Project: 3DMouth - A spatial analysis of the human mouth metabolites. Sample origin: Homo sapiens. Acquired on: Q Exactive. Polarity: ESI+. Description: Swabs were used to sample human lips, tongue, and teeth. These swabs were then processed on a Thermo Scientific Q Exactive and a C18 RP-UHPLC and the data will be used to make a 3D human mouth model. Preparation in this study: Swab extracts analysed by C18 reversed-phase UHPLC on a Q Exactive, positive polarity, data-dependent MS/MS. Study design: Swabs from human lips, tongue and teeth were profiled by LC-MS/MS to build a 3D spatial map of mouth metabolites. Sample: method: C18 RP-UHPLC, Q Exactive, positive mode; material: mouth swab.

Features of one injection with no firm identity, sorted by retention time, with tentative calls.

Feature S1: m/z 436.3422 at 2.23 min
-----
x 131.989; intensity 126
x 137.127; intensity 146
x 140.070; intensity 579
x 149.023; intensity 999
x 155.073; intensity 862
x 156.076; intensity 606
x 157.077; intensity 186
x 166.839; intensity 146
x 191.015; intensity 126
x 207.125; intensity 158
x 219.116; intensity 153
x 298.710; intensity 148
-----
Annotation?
Best ion formula, uncertain: C26H46NO4+. This scan alone may not settle the call.
Peak assignments: 219.116 = C17H15+; 155.073 = C8H11O3+; 149.023 = C8H5O3+; 140.070 = C7H10NO2+

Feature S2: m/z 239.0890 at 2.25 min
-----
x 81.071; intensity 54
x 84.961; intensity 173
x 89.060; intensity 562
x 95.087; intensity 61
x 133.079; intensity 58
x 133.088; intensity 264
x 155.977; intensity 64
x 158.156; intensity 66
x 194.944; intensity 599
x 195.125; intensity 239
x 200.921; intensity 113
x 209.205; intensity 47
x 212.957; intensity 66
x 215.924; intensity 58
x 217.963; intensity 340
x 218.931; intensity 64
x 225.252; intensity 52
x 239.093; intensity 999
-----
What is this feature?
Composition C10H16NaO5+; not identified further. This ion alone may not settle the call.

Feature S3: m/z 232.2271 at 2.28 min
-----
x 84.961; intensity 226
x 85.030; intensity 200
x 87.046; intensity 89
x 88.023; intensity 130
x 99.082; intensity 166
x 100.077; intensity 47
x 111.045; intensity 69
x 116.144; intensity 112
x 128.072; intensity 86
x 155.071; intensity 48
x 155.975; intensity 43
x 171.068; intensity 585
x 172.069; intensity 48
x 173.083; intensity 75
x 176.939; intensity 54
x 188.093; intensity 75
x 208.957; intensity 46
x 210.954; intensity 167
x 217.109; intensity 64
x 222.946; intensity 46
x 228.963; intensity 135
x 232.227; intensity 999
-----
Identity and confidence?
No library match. No confident formula. Fragments with one fitting formula: 116.144 C7H18N+.
